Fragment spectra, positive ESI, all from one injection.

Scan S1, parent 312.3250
312.3249;1000 C20H42NO+ precursor
310.3073;14
296.3254;11
142.9389;13
88.0756;100 C4H10NO+
ID: Ion formula probably C20H42NO+. Estimated probability 0.87. RT 9.4 min.
Structure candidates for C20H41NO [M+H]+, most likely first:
  4-hexadecylmorpholine, CCCCCCCCCCCCCCCCN1CCOCC1 (10%)
  something else (90%)

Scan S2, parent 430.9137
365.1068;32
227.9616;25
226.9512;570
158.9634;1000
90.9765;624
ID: Probably not a sample metabolite as such: salt cluster ion, C6H6O12Na7+. Estimated probability 0.84. RT 0.3 min.

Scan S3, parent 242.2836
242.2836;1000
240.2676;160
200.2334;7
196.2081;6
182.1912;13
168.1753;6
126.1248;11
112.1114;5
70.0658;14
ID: The ion is C16H36N+. RT 11.9 min.

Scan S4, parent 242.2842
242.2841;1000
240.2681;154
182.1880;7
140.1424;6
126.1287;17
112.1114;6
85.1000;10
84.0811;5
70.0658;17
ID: The ion is C16H36N+. RT 13.0 min.

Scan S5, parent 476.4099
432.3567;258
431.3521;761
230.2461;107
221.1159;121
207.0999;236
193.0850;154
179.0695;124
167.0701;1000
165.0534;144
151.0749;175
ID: Ranked ion formulas (unconfirmed): C30H54NO3+ (89% of fragment height). The first would be C30H53NO3 as [M+H]+. Assuming C30H54NO3+: fragment formulas: 431.3521 C28H47O3+, 230.2461 C14H32NO+, 221.1159 C13H17O3+, 207.0999 C12H15O3+, 193.0850 C11H13O3+, 179.0695 C10H11O3+, 167.0701 C9H11O3+, 165.0534 C9H9O3+, 151.0749 C9H11O2+. RT 10.7 min.

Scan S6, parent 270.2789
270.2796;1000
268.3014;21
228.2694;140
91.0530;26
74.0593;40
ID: Likely formula C17H35NO ([M+H]+, ion C17H36NO+). RT 8.8 min.

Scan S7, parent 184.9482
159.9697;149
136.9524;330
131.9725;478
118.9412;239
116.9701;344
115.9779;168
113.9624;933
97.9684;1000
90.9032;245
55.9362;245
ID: Reads as inorganic or metal-containing ion. Estimated probability 0.80. RT 13.5 min.

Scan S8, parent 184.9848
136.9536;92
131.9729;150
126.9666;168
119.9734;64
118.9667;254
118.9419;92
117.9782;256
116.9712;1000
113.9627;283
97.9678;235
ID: Reads as inorganic or metal-containing ion. Estimated probability 0.80. RT 13.3 min.

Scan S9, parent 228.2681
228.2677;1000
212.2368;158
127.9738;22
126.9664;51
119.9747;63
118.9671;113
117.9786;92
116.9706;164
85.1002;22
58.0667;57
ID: Reads as inorganic or metal-containing ion. Estimated probability 0.80. RT 13.3 min.

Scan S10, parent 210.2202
196.2041;89 C13H26N+ (loss of CH2)
182.1884;106 C12H24N+ (loss of C2H4)
168.1729;146 C11H22N+ (loss of C3H6)
154.1583;508 C10H20N+ (loss of C4H8)
140.1423;201 C9H18N+ (loss of C5H10)
126.1273;480 C8H16N+ (loss of C6H12)
112.1108;150 C7H14N+ (loss of C7H14)
98.0974;72
84.0814;144
70.0649;1000 C4H8N+
ID: Ion formula probably C14H28N+. Estimated probability 0.84. RT 12.2 min.

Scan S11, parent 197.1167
195.0883;215
179.1066;295 C11H15O2+ (loss of H2O)
161.0949;191 C11H13O+ (loss of 2 H2O)
138.0649;1000
135.1149;187
133.1001;757 C10H13+ (loss of CH2O2 + H2O)
110.0700;206
107.0850;286 C8H11+ (loss of C3H6O3)
105.0691;524 C8H9+ (loss of C3H8O3)
91.0534;392 C7H7+
ID: The ion is C11H17O3+. Estimated probability 1.00. RT 3.7 min.

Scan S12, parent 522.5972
522.5953;1000 C36H76N+ precursor
520.5825;25
270.3191;28
240.2353;26
230.2448;27
215.2548;34
214.2529;210 C14H32N+
200.2375;68
ID: Ion formula probably C36H76N+. This scan alone may not settle the call. Estimated probability 0.88. RT 10.3 min.

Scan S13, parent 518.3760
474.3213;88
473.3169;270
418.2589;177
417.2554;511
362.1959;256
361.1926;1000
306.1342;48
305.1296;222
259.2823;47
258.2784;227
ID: Ranked ion formulas (unconfirmed): C31H53NO3P+ (76% of fragment height). Neutral losses: C2H7N to 473.3169. RT 9.8 min.

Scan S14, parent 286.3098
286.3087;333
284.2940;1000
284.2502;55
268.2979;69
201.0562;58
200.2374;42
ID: The ion is C18H40NO+. RT 9.7 min.

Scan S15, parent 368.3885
368.3888;1000 C24H50NO+ precursor
352.3958;20
256.2649;15
201.2041;33
200.2399;8
200.2005;219 C12H26NO+
172.1700;22
144.1355;6
116.1074;8
88.0765;6
ID: Ion formula probably C24H50NO+. This spectrum alone may not be enough to confirm it. Estimated probability 0.60. RT 10.3 min.
Structure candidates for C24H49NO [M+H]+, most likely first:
  N-octylhexadecanamide, CCCCCCCCCCCCCCCC(=O)NCCCCCCCC (29%)
  N-dodecyldodecanamide, CCCCCCCCCCCCNC(=O)CCCCCCCCCCC (4%)
  amylamine-C19:0, CCCCCCCCCCCCCCCCCCC(=O)NCCCCC (3%)
  something else (64%)

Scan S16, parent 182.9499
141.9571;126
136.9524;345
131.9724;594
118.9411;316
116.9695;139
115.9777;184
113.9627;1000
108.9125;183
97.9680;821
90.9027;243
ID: Reads as inorganic or metal-containing ion. Estimated probability 0.80. RT 13.5 min.

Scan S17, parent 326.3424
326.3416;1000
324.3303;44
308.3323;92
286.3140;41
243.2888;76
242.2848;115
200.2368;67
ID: Ion formula probably C21H44NO+. RT 10.4 min.

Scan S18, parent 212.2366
212.2369;1000 C14H30N+ precursor
84.0800;16 C5H10N+
72.0807;14 C4H10N+
71.0738;12
70.0652;16 C4H8N+
ID: Likely formula C14H29N ([M+H]+, ion C14H30N+). Estimated probability 0.80. RT 6.4 min.

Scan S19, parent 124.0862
124.0864;1000 C6H10N3+ precursor
122.0982;74
108.0640;48
83.0590;230 C4H7N2+ (loss of C2H3N)
ID: The ion is C6H10N3+. Class: Diazines. This scan alone may not settle the call. Estimated probability 0.96. RT 13.2 min.

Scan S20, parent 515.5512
287.3136;21
286.3095;71 C18H40NO+
259.2820;219
258.2787;1000 C16H36NO+
230.2475;102 C14H32NO+
200.2363;53 C13H30N+
ID: Ion formula probably C32H71N2O2+. Estimated probability 0.66. RT 11.4 min.

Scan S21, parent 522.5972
522.5956;1000 C36H76N+ precursor
243.2914;39
242.2848;100
230.2523;39
215.2587;65
214.2527;801 C14H32N+
212.2396;62
200.2331;180
153.0044;39
ID: Ion formula probably C36H76N+. This scan alone may not settle the call. Estimated probability 0.90. RT 10.8 min.

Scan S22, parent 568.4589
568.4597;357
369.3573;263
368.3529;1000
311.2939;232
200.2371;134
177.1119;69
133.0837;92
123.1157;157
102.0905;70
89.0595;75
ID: Likely formula C33H61NO6 ([M+H]+, ion C33H62NO6+). RT 8.6 min.

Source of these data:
Source given for the study: food metagenome
Acquired on: maXis
This injection: extract: ethanol; method: C18 RP-UHPLC, positive mode, maXis Impact
Study: GFOP - Food - Plate8 normalLQ
